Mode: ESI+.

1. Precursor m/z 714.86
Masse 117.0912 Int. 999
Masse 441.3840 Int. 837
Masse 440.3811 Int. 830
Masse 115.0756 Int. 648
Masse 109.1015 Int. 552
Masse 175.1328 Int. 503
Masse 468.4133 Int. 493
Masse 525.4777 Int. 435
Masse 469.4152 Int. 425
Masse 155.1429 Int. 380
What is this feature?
Fragments with one fitting formula: 117.0912 C6H13O2+, 115.0756 C6H11O2+, 109.1015 C8H13+. Observed at 9.1 min.

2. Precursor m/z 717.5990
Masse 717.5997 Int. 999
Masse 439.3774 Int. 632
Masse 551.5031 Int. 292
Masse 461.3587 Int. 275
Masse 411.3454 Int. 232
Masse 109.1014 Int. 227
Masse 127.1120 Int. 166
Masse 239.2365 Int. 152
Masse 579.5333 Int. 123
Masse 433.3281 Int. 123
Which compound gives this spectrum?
Fragments with one fitting formula: 127.1120 C8H15O+, 109.1014 C8H13+. Observed at 9.2 min.

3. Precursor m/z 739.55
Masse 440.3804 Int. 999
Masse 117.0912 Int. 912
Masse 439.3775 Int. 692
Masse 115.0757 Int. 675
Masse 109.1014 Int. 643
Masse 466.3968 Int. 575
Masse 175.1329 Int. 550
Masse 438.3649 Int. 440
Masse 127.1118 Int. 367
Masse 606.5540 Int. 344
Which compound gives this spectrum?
Fragments with one fitting formula: 117.0912 C6H13O2+, 115.0757 C6H11O2+, 109.1014 C8H13+. Observed at 9.2 min.

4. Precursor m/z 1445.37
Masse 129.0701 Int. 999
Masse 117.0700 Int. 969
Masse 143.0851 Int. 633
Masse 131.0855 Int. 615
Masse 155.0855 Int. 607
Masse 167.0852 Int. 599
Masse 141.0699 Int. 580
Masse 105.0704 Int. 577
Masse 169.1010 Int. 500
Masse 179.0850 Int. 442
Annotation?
Fragments with one fitting formula: 143.0851 C11H11+, 129.0701 C10H9+, 117.0700 C9H9+. Observed at 7.9 min.

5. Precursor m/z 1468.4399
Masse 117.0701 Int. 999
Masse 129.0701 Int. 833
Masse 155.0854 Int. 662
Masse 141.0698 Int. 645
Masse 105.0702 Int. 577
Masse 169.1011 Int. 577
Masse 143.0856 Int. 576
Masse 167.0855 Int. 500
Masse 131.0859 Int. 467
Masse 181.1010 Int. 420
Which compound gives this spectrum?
Fragments with one fitting formula: 155.0854 C12H11+, 129.0701 C10H9+, 117.0701 C9H9+. Observed at 7.8 min.

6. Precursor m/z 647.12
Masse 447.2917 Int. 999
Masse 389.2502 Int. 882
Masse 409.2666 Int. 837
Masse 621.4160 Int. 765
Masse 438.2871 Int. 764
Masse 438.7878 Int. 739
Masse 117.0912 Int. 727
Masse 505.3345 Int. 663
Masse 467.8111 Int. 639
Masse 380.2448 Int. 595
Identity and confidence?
Fragments with one fitting formula: 117.0912 C6H13O2+. Observed at 8.6 min.

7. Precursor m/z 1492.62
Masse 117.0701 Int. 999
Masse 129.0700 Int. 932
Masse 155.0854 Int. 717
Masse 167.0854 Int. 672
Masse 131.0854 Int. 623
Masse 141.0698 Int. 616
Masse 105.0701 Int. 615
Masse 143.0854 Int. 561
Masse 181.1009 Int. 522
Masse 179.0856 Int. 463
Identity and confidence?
Fragments with one fitting formula: 155.0854 C12H11+, 129.0700 C10H9+, 117.0701 C9H9+. Observed at 7.7 min.

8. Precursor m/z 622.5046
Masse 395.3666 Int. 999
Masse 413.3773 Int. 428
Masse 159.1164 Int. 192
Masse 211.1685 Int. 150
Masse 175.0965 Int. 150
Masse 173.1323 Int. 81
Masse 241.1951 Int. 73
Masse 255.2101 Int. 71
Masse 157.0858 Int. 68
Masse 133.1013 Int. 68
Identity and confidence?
Fragments with one fitting formula: 173.1323 C13H17+, 159.1164 C12H15+, 157.0858 C8H13O3+. Observed at 7.9 min.

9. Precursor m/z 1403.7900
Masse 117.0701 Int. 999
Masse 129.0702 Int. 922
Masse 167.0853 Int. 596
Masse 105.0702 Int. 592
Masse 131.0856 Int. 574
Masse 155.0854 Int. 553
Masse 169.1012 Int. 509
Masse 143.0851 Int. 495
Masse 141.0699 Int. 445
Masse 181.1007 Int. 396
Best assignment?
Fragments with one fitting formula: 129.0702 C10H9+, 117.0701 C9H9+, 105.0702 C8H9+. Observed at 7.8 min.

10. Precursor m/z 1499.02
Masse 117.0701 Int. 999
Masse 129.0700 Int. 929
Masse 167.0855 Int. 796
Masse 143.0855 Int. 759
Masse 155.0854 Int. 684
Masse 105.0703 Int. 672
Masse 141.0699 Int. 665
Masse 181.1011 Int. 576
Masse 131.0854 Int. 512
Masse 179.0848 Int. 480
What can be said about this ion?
Fragments with one fitting formula: 143.0855 C11H11+, 129.0700 C10H9+, 117.0701 C9H9+. Observed at 7.7 min.

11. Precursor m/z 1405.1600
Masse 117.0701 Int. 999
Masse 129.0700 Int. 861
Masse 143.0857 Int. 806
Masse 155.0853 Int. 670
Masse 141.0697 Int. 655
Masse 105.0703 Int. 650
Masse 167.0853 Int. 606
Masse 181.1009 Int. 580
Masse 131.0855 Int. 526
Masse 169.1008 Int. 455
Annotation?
Fragments with one fitting formula: 143.0857 C11H11+, 129.0700 C10H9+, 117.0701 C9H9+. Observed at 7.8 min.

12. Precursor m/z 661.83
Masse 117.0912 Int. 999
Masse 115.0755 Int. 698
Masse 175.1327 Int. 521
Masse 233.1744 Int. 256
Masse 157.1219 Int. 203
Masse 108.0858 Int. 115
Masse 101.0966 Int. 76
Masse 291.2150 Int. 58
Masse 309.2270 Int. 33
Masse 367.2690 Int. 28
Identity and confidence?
Fragments with one fitting formula: 157.1219 C9H17O2+, 117.0912 C6H13O2+, 115.0755 C6H11O2+. Observed at 8.7 min.

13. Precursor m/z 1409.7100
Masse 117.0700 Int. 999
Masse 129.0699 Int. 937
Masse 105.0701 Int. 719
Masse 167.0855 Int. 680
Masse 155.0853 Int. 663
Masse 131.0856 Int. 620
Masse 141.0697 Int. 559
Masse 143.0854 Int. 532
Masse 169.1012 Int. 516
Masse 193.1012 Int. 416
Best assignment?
Fragments with one fitting formula: 129.0699 C10H9+, 117.0700 C9H9+, 105.0701 C8H9+. Observed at 7.8 min.

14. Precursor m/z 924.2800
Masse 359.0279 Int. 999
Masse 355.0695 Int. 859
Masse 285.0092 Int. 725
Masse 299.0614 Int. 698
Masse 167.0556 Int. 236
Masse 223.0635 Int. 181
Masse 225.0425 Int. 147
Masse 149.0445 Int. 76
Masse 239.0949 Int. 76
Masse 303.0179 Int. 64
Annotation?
Reads as siloxane background ion. Observed at 8.7 min.

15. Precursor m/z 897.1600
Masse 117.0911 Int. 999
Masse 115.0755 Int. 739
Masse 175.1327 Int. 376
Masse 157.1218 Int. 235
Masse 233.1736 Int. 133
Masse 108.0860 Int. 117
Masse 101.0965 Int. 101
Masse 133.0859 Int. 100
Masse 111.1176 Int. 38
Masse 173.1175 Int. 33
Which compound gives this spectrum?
Fragments with one fitting formula: 117.0911 C6H13O2+, 115.0755 C6H11O2+, 101.0965 C6H13O+. Observed at 8.4 min.

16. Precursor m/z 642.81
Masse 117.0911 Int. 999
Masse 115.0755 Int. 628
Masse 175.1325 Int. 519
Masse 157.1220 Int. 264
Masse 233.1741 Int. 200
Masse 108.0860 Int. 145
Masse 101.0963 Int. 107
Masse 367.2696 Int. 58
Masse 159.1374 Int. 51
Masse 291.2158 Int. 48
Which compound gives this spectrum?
Fragments with one fitting formula: 157.1220 C9H17O2+, 117.0911 C6H13O2+, 115.0755 C6H11O2+. Observed at 8.6 min.

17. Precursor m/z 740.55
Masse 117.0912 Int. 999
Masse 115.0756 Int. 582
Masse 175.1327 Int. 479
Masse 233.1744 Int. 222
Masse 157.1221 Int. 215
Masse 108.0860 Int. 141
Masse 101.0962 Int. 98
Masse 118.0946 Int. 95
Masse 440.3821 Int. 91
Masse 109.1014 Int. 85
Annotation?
Fragments with one fitting formula: 157.1221 C9H17O2+, 117.0912 C6H13O2+, 115.0756 C6H11O2+. Observed at 9.2 min.

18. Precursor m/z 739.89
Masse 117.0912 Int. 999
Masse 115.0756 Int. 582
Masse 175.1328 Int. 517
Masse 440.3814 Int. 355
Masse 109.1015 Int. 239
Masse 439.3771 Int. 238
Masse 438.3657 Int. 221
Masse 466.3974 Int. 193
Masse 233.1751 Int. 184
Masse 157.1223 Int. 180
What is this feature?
Fragments with one fitting formula: 117.0912 C6H13O2+, 115.0756 C6H11O2+, 109.1015 C8H13+. Observed at 9.2 min.

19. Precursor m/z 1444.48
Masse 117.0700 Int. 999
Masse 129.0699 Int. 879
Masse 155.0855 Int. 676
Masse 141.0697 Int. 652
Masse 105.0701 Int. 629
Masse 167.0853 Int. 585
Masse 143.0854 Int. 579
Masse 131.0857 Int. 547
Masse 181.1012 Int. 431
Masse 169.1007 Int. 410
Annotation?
Fragments with one fitting formula: 155.0855 C12H11+, 129.0699 C10H9+, 117.0700 C9H9+. Observed at 7.8 min.

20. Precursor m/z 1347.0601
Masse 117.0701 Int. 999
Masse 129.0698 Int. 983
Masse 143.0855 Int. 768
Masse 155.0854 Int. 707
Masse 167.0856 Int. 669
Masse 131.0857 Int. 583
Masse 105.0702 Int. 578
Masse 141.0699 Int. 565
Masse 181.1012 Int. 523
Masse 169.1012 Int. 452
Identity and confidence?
Fragments with one fitting formula: 143.0855 C11H11+, 129.0698 C10H9+, 117.0701 C9H9+. Observed at 7.7 min.

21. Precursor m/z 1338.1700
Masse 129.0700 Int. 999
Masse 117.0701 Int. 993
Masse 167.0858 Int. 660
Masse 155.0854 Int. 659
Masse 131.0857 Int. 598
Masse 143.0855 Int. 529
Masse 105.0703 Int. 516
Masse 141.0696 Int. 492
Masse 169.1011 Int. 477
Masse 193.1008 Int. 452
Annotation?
Fragments with one fitting formula: 155.0854 C12H11+, 129.0700 C10H9+, 117.0701 C9H9+. Observed at 7.7 min.

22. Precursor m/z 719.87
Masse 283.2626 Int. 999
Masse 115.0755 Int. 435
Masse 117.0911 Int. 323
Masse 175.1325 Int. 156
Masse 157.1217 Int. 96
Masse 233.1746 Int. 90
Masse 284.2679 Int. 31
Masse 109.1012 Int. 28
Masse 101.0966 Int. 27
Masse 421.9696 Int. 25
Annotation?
Fragments with one fitting formula: 117.0911 C6H13O2+, 115.0755 C6H11O2+. Observed at 9.0 min.

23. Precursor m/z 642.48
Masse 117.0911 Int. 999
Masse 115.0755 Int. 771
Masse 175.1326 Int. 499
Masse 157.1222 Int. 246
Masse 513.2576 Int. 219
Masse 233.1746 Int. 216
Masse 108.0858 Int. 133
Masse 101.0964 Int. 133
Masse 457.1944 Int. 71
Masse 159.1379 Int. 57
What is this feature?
Fragments with one fitting formula: 157.1222 C9H17O2+, 117.0911 C6H13O2+, 115.0755 C6H11O2+. Observed at 8.5 min.

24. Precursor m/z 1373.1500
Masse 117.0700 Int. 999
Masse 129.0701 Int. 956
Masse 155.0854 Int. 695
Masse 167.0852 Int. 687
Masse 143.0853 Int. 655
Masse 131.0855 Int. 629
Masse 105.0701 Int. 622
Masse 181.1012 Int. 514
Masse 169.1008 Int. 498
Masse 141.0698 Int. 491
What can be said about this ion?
Fragments with one fitting formula: 155.0854 C12H11+, 129.0701 C10H9+, 117.0700 C9H9+. Observed at 7.8 min.

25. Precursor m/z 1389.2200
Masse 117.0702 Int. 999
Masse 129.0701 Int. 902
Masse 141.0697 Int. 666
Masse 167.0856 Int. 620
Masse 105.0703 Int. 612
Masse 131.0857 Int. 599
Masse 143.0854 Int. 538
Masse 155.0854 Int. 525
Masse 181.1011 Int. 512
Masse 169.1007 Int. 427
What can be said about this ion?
Fragments with one fitting formula: 141.0697 C11H9+, 129.0701 C10H9+, 117.0702 C9H9+. Observed at 7.8 min.

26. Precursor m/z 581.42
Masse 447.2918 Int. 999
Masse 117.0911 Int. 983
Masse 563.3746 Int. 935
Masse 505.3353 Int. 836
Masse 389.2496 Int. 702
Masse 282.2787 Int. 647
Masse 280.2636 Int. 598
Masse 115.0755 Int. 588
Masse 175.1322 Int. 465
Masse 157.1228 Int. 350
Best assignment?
Fragments with one fitting formula: 157.1228 C9H17O2+, 117.0911 C6H13O2+, 115.0755 C6H11O2+. Observed at 8.2 min.

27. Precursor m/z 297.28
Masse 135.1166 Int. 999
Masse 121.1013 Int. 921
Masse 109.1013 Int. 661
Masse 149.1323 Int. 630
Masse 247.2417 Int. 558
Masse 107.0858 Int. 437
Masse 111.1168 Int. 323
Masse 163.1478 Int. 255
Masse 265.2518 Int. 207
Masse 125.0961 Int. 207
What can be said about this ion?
Fragments with one fitting formula: 125.0961 C8H13O+, 111.1168 C8H15+, 109.1013 C8H13+. Observed at 7.9 min.

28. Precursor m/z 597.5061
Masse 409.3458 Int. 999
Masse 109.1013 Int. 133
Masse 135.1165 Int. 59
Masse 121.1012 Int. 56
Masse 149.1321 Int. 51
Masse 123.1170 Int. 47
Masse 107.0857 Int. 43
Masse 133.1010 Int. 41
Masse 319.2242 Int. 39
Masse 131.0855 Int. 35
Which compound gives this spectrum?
Fragments with one fitting formula: 149.1321 C11H17+, 135.1165 C10H15+, 109.1013 C8H13+. Observed at 8.1 min.

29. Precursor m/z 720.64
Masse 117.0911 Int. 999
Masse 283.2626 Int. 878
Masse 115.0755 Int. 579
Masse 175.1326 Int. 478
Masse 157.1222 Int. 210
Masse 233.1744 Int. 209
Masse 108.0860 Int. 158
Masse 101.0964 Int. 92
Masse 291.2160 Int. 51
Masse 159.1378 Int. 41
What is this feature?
Fragments with one fitting formula: 157.1222 C9H17O2+, 117.0911 C6H13O2+, 115.0755 C6H11O2+. Observed at 9.1 min.

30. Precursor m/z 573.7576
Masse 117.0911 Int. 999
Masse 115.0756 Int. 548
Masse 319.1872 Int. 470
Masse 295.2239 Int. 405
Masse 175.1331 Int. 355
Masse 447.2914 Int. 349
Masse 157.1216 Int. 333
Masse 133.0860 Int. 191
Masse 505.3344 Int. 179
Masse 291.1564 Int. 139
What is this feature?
Fragments with one fitting formula: 133.0860 C6H13O3+, 117.0911 C6H13O2+, 115.0756 C6H11O2+. Observed at 8.2 min.

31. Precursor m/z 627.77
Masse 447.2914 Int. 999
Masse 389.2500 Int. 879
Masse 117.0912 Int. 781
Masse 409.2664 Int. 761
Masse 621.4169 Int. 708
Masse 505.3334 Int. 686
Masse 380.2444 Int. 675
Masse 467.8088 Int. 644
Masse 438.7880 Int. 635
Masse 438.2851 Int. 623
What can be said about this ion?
Fragments with one fitting formula: 117.0912 C6H13O2+. Observed at 8.4 min.

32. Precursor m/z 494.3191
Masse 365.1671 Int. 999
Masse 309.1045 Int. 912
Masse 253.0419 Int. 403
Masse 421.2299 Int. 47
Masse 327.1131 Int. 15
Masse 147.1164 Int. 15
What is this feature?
Unassigned. Observed at 8.1 min.

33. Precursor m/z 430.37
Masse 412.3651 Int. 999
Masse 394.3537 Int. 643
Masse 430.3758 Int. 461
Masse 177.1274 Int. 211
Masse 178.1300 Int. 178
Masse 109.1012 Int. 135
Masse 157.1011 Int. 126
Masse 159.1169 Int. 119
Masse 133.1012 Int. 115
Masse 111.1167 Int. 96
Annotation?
Fragments with one fitting formula: 159.1169 C12H15+, 157.1011 C12H13+, 109.1012 C8H13+. Observed at 7.7 min.

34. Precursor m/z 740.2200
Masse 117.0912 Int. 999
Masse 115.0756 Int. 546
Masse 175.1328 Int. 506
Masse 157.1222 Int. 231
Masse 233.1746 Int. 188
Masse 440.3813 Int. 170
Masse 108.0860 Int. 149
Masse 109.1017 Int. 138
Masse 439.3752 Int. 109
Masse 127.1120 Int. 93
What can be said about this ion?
Fragments with one fitting formula: 157.1222 C9H17O2+, 117.0912 C6H13O2+, 115.0756 C6H11O2+. Observed at 9.2 min.

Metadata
Organisms in the study include: Homo sapiens, Felis catus
MS platform: qExactive
Method: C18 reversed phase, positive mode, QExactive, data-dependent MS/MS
Extract: 70% methanol swab extract
Dataset: Fermentation Festival Samples GNPS
Keywords: Fermentation
